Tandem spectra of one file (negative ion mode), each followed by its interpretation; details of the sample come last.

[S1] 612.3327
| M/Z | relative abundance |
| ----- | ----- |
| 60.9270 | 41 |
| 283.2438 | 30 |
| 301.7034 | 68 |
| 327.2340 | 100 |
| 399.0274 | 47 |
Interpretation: Ion formula probably C31H51NO9P-. This scan alone may not settle the call. Observed at 2.7 min.

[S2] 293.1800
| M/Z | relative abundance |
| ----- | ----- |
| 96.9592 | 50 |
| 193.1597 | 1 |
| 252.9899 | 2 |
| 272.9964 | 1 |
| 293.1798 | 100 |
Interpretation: Ion C14H29O4S-, likely [M-H]- of C14H30O4S; structure open. Observed at 2.5 min.

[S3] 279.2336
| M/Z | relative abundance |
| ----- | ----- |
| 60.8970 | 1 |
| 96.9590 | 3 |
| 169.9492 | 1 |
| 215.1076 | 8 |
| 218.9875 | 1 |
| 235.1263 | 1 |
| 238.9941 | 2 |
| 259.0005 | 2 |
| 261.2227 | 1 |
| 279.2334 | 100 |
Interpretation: Ion formula probably C18H31O2-. Possibly formed in the source. Observed at 2.7 min.

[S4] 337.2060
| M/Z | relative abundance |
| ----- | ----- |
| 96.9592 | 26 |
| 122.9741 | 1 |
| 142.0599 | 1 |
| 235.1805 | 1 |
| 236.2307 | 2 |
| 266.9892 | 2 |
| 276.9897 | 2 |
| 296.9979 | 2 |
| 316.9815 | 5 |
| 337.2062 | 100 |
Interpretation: Composition C16H33O5S-; not identified further. Observed at 2.7 min.

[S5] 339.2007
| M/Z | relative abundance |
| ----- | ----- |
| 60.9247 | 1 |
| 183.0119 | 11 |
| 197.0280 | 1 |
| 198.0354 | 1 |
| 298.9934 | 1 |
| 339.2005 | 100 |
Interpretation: Ion C19H31O3S-, likely [M-H]- of C19H32O3S; structure open. Observed at 2.6 min.

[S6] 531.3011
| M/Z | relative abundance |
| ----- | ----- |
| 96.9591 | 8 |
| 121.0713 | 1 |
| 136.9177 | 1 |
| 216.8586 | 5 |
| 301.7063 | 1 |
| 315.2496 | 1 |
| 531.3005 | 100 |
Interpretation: Ion formula probably C27H47O8S-. Observed at 2.4 min.

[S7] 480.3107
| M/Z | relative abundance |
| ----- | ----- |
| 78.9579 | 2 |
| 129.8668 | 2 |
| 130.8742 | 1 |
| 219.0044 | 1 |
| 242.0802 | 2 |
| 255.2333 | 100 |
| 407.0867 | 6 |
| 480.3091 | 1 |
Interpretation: Ion C23H47NO7P-, likely [M-H]- of C23H48NO7P; structure open. Likely class: Glycerophospholipids. (p = 0.97). Observed at 2.9 min.
Ranked candidates for C23H48NO7P [M-H]-: CCCCCCCCCCCCCCCC(=O)OCC(O)COP(=O)(O)OCCN(C)C 0.30; not listed 0.70

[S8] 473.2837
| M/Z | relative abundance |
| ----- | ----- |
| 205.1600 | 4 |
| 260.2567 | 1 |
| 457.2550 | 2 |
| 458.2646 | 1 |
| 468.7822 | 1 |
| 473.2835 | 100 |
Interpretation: Ion C28H42O4P-, likely [M-H]- of C28H43O4P; structure open. This scan alone may not settle the call. (p = 0.90). Observed at 2.9 min.
Ranked candidates for C28H43O4P [M-H]-: bis(3,5-ditert-butyl-4-hydroxyphenyl)phosphinic acid, CC(C)(C)c1cc(P(=O)(O)c2cc(C(C)(C)C)c(O)c(C(C)(C)C)c2)cc(C(C)(C)C)c1O 0.09; bis(2,4-ditert-butylphenyl) hydrogen phosphate, CC(C)(C)c1ccc(OP(=O)(O)Oc2ccc(C(C)(C)C)cc2C(C)(C)C)c(C(C)(C)C)c1 0.06; bis(3,5-ditert-butylphenyl) hydrogen phosphate, CC(C)(C)c1cc(OP(=O)(O)Oc2cc(C(C)(C)C)cc(C(C)(C)C)c2)cc(C(C)(C)C)c1 0.03; not listed 0.82

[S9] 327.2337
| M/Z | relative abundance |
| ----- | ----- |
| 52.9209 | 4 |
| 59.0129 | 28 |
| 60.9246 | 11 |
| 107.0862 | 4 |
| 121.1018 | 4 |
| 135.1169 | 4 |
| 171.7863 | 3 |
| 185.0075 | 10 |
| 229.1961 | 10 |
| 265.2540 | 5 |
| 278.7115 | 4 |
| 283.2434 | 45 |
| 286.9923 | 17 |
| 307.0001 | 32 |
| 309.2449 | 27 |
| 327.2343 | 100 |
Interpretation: Composition C22H31O2-; not identified further. Possibly formed in the source. Observed at 2.4 min.

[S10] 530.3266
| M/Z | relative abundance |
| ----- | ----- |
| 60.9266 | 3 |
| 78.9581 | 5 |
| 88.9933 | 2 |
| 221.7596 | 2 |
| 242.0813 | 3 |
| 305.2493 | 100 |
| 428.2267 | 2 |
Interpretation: Ion C27H49NO7P-, likely [M-H]- of C27H50NO7P; structure open. Likely class: Glycerophospholipids. (p = 0.94). Observed at 2.6 min.
Ranked candidates for C27H50NO7P [M-H]-: CCCCCCCCC=CCC=CCC=CCCCC(=O)OCC(O)COP(=O)(O)OCCN(C)C (in silico) 0.12; not listed 0.88

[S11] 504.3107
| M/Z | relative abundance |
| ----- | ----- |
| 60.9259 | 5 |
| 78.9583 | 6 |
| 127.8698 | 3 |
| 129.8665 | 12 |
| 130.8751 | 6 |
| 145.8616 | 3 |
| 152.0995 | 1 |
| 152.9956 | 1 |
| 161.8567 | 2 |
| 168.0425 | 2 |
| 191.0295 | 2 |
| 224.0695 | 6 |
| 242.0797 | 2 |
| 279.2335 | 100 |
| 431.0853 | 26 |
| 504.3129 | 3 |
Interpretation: Ion formula probably C25H47NO7P-. This ion alone may not settle the call. (p = 0.81). Observed at 2.9 min.

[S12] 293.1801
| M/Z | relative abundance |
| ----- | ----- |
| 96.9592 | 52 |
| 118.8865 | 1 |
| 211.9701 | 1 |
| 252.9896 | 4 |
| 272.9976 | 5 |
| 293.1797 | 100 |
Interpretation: Ion C14H29O4S-, likely [M-H]- of C14H30O4S; structure open. Observed at 2.7 min.

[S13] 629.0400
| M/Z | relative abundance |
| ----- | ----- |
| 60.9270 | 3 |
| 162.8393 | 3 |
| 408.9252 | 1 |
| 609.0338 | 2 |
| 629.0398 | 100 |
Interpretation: Reads as inorganic or metal-containing ion. (p = 0.80). Observed at 2.8 min.

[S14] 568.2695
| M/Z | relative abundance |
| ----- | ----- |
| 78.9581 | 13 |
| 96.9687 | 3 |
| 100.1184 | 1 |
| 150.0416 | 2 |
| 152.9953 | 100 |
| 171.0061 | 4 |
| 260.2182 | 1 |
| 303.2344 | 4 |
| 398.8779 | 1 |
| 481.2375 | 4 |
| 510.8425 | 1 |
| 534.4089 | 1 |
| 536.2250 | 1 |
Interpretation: Ranked ion formulas (unconfirmed): C27H42N3O8S-, score 0.18. Observed at 2.6 min.

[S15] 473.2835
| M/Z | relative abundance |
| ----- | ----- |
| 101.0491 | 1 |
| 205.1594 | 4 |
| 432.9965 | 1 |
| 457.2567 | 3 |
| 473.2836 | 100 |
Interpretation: Ion formula probably C28H42O4P-. This scan alone may not settle the call. Observed at 2.7 min.

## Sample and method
Source: Danio rerio
Instrument: Thermo Q Exactive HF-X Orbitrap
Study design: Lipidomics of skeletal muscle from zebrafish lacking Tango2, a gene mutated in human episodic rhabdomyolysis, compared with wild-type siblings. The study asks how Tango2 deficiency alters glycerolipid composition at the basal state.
Time: 4 weeks
Method: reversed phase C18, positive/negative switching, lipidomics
Genotype: tango2 mutant
Material: muscle
This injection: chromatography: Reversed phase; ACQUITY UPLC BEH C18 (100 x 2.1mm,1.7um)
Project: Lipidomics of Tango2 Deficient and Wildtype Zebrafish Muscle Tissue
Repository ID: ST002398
